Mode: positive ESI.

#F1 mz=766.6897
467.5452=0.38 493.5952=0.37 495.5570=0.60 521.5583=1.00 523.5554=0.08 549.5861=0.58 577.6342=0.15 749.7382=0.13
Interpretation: Ion formula C47H92NO6+; adduct and structure open. A better scan would help confirm this. It comes off at 68.7 min.

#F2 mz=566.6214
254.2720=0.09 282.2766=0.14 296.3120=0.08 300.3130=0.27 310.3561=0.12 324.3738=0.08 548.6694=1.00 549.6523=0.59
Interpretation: Ion formula C38H80NO+; adduct and structure open. A better scan would help confirm this. It comes off at 68.8 min.

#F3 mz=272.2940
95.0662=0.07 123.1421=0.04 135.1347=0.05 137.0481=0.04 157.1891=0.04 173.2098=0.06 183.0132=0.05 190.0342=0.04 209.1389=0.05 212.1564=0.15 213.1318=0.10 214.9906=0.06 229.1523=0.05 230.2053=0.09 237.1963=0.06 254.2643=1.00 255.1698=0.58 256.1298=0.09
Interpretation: Ion formula C17H38NO+; adduct and structure open. A better scan would help confirm this. Much of the strong signal is not assigned to this ion. It comes off at 68.9 min.

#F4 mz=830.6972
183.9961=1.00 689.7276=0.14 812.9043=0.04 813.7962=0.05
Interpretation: Best ion formula, uncertain: C48H97NO7P+. A better scan would help confirm this. It comes off at 69.0 min.

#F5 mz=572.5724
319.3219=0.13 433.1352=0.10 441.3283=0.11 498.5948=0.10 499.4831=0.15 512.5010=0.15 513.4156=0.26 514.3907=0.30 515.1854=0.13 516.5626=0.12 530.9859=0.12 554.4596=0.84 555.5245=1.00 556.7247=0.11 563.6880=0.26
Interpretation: Best ion formula, uncertain: C37H75NNaO+. Another ion of the same compound would help confirm this. It comes off at 69.0 min.

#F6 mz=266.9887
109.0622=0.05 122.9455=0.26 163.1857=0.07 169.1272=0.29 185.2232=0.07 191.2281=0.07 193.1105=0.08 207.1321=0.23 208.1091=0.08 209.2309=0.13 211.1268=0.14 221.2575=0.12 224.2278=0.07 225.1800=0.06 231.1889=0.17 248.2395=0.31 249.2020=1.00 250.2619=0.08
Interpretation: Likely inorganic or metal-containing ion. A better scan would help confirm this. (p = 0.78). It comes off at 69.1 min.

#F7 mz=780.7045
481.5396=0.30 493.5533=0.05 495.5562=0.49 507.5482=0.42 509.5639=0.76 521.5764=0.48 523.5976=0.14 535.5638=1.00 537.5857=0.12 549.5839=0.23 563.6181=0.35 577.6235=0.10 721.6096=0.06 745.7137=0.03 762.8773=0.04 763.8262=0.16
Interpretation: Best ion formula, uncertain: C48H94NO6+. It comes off at 69.1 min.

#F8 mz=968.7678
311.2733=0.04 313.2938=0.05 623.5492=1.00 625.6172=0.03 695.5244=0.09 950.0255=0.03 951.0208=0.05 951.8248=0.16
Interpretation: Best ion formula, uncertain: C63H102NO6+. A better scan would help confirm this. (p = 0.76). It comes off at 69.1 min.
Peak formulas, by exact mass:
- 695.5244: C44H71O6+

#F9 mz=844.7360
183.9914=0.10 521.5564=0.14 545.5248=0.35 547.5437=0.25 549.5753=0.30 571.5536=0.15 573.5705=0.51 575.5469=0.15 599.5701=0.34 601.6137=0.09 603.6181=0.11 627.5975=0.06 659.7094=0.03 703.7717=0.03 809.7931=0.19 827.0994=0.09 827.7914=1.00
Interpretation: Best ion formula, uncertain: C53H98NO6+. Much of the strong signal is not assigned to this ion. It comes off at 69.2 min.

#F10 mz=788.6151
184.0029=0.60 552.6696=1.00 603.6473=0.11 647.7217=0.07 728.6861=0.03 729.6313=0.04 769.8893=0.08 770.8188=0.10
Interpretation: Best ion formula, uncertain: C44H87NO8P+. It comes off at 69.3 min.

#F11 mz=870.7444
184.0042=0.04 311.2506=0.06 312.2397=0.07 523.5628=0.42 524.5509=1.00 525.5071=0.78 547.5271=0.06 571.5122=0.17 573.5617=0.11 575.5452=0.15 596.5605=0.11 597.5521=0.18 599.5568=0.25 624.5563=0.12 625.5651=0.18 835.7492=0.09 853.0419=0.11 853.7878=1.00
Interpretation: Ion formula C55H98NO6+; adduct and structure open. The selected precursor is its M+2 isotope peak. It comes off at 69.3 min.

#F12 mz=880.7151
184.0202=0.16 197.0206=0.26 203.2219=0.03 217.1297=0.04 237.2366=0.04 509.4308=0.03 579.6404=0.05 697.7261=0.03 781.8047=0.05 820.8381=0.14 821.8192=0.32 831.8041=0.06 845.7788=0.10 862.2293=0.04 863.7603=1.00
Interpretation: Best ion formula, uncertain: C52H99NO7P+. A better scan would help confirm this. Much of the strong signal is not assigned to this ion. It comes off at 69.4 min.

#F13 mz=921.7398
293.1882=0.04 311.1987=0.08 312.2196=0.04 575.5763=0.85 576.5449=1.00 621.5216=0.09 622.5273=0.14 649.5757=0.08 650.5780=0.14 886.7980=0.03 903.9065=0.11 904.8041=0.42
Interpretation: Best ion formula, uncertain: C54H102N2O7P+. Another ion of the same compound would help confirm this. It comes off at 69.4 min.

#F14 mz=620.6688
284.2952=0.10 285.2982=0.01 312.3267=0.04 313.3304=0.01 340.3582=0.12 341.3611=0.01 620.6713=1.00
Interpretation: Best ion formula, uncertain: C42H86NO+. (p = 0.67). It comes off at 69.5 min.
Candidates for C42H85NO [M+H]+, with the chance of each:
- N-icosyldocosanamide, CCCCCCCCCCCCCCCCCCCCCC(=O)NCCCCCCCCCCCCCCCCCCCC, p=30%
- N-docosylicosanamide, CCCCCCCCCCCCCCCCCCCCCCNC(=O)CCCCCCCCCCCCCCCCCCC, p=12%
- N-tetracosyloctadecanamide, CCCCCCCCCCCCCCCCCCCCCCCCNC(=O)CCCCCCCCCCCCCCCCC, p=6%
- other, p=52%
Peak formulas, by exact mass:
- 284.2952: C18H38NO+
- 312.3267: C20H42NO+
- 340.3582: C22H46NO+
- 620.6713: C42H86NO+ precursor

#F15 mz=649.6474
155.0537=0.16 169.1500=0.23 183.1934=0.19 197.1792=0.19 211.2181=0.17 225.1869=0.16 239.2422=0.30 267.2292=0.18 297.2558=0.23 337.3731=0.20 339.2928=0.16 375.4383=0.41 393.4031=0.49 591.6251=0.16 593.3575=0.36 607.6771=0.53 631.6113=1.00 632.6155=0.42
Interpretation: Best ion formula, uncertain: C43H85O3+. Another ion of the same compound would help confirm this. It comes off at 69.5 min.

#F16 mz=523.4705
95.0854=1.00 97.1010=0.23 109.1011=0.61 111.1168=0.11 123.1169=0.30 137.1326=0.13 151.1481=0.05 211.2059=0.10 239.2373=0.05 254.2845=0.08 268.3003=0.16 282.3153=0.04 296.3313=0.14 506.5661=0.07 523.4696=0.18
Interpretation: Best ion formula, uncertain: C33H63O4+. It comes off at 69.6 min.
Peak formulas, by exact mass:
- 95.0854: C7H11+
- 97.1010: C7H13+
- 109.1011: C8H13+
- 111.1168: C8H15+
- 123.1169: C9H15+
- 137.1326: C10H17+
- 151.1481: C11H19+
- 211.2059: C14H27O+
- 239.2373: C16H31O+
- 523.4696: C33H63O4+ precursor

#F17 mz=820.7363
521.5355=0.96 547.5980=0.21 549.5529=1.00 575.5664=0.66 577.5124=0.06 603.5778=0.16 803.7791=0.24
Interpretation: Ion formula C51H98NO6+; adduct and structure open. A better scan would help confirm this. It comes off at 69.7 min.

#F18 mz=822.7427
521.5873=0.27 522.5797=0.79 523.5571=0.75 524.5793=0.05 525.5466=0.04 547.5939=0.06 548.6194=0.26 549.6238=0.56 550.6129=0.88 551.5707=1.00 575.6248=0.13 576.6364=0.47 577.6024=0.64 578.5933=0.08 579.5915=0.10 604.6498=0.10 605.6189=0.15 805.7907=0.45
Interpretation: Best ion formula, uncertain: C51H98NO6+. The selected precursor is its M+2 isotope peak. It comes off at 69.7 min.

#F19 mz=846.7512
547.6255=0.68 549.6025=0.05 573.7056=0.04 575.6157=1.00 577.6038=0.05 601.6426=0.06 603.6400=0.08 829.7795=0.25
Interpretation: Likely formula C53H96O6 ([M+NH4]+, ion C53H100NO6+). Class: Glycerolipids. A better scan would help confirm this. (p = 0.93). It comes off at 69.7 min.
Peak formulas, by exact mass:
- 575.6157: C40H79O+

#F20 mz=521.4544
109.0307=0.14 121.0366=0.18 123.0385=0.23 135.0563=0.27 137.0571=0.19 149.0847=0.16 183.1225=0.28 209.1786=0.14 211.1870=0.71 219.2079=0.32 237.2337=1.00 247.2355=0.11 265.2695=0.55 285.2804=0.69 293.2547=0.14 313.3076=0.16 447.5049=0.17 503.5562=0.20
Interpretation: Ion formula C33H61O4+; adduct and structure open. A better scan would help confirm this. It comes off at 69.8 min.

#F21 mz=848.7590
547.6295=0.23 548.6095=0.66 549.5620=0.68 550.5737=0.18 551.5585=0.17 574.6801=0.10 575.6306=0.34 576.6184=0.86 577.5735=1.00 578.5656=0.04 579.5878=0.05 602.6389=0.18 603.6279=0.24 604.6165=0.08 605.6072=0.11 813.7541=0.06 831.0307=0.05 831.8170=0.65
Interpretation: Best ion formula, uncertain: C53H100NO6+. The selected precursor is its M+2 isotope peak. It comes off at 69.8 min.

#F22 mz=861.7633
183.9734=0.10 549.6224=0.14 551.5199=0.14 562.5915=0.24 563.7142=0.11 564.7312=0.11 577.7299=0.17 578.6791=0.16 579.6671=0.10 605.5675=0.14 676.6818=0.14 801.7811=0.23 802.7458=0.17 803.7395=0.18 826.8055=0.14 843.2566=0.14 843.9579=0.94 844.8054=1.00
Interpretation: Best ion formula, uncertain: C53H101N2O6+. Another ion of the same compound would help confirm this. It comes off at 69.8 min.

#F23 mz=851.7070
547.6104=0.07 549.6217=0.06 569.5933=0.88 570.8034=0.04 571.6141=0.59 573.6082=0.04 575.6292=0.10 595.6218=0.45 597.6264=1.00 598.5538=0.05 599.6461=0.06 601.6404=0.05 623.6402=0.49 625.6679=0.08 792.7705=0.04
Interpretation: Ion formula C53H96NaO6+; adduct and structure open. A better scan would help confirm this. It comes off at 69.9 min.

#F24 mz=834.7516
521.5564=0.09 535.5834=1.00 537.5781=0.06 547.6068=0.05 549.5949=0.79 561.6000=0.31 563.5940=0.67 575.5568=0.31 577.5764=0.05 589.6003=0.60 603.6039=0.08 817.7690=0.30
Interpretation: Best ion formula, uncertain: C52H100NO6+. A better scan would help confirm this. (p = 0.80). It comes off at 70.1 min.
Peak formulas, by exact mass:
- 535.5834: C37H75O+
- 549.5949: C38H77O+
- 561.6000: C39H77O+

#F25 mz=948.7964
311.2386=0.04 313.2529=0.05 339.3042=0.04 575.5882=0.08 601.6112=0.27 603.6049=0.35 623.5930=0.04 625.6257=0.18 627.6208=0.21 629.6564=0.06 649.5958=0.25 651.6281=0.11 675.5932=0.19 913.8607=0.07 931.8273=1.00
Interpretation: Best ion formula, uncertain: C61H106NO6+. It comes off at 70.1 min.

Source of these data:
Source: Homo sapiens
Instrument: LTQ Orbitrap Velos
Preparation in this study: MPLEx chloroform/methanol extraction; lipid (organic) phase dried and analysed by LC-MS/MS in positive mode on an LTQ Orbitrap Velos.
Method: lipidomics, positive mode
Time: 7 hours
Material: Calu-3 2B4 cells
Treatment: MERS-CoV delta16 mutant infection
Dataset: Human Calu-3 cell lipidome response to an icMERS coronavirus
Repository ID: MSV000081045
